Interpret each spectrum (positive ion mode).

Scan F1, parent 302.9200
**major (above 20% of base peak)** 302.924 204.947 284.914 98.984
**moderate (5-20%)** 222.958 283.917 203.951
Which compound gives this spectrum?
Likely inorganic or metal-containing ion. (p = 0.80). Eluted at 5.1 min.

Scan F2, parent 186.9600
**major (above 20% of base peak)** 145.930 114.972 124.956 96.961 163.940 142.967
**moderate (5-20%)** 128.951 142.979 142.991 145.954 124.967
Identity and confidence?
Likely inorganic or metal-containing ion. (p = 0.80). Eluted at 4.1 min.

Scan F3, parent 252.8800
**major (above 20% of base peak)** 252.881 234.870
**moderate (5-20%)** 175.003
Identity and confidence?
Likely inorganic or metal-containing ion. (p = 0.80). Eluted at 5.5 min.

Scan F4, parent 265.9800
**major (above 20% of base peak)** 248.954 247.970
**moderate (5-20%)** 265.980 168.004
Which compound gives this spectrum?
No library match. Formula candidates: C7H5KN3O6+, score 0.56; C5H5N3O8P+, score 0.44. Top candidate: [M+K]+ of C7H5N3O6. Losses from the precursor: NH3 to 248.954, H2O to 247.970. Eluted at 5.4 min.

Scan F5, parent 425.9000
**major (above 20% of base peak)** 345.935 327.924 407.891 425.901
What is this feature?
Likely inorganic or metal-containing ion. (p = 0.80). Eluted at 5.2 min.

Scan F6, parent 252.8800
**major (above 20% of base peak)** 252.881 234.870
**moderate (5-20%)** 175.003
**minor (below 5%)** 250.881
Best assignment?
Likely inorganic or metal-containing ion. (p = 0.80). Eluted at 4.9 min.

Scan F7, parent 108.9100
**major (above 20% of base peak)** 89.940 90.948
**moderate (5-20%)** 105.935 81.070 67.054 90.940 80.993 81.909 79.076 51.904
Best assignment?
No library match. No formula scored well. Eluted at 4.7 min.

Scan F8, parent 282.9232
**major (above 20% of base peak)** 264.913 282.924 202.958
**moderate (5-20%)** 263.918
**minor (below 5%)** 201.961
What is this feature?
Likely inorganic or metal-containing ion. (p = 0.80). Eluted at 5.2 min.

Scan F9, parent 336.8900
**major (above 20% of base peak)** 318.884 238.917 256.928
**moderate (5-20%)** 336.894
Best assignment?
Ion formula probably C5H3KN2O9PS+. (p = 0.66). Eluted at 5.1 min.

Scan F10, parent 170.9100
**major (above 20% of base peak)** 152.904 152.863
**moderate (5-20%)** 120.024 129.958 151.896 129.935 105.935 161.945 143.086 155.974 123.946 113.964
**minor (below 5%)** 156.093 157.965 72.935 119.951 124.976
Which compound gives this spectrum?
Likely inorganic or metal-containing ion. (p = 0.80). Eluted at 4.7 min.

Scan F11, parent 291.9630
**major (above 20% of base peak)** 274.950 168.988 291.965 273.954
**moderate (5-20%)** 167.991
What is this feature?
Likely inorganic or metal-containing ion. (p = 0.80). Eluted at 5.3 min.

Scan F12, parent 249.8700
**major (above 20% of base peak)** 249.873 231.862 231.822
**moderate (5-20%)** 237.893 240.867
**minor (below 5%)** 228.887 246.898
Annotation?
Likely inorganic or metal-containing ion. (p = 0.80). Eluted at 4.8 min.

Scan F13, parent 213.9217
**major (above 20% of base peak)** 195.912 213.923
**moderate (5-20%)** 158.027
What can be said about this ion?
Likely formula C5H2Cl3NO2 ([M+H]+, ion C5H3Cl3NO2+). (p = 0.86). Eluted at 4.6 min.
Possible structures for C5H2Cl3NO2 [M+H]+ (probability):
47% 3,4,5-trichloro-1H-pyrrole-2-carboxylic acid, O=C(O)c1[nH]c(Cl)c(Cl)c1Cl
4% 1,4,5-trichloropyrrole-2-carboxylic acid, O=C(O)c1cc(Cl)c(Cl)n1Cl
3% O=C(O)c1c(Cl)[nH]c(Cl)c1Cl (in silico)
46% something else

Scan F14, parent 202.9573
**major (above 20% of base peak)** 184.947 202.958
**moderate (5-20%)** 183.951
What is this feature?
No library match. Formula candidates: C5H3N2O3S2+, score 0.18. Losses from the precursor: H2O to 184.947. Eluted at 5.2 min.

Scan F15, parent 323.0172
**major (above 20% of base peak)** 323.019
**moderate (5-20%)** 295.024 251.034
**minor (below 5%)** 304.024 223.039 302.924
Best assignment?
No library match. Formula candidates: C9H11N2O9S+, score 0.15. Losses from the precursor: CO to 295.024. Eluted at 5.5 min.

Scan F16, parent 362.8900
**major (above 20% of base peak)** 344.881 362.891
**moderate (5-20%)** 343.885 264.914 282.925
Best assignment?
Likely inorganic or metal-containing ion. (p = 0.80). Eluted at 5.1 min.

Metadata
Source given for the study: environmental samples
Acquired on: LTQ Orbitrap Velos Pro
Preparation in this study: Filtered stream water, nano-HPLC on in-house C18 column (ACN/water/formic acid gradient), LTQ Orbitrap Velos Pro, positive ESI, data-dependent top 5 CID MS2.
Time: day 0
Material: stream water
Health: hydraulic fracturing impacted
Treatment: DBNPA biocide
Setting: Laurel stream
Microcosm type: abiotic
Study: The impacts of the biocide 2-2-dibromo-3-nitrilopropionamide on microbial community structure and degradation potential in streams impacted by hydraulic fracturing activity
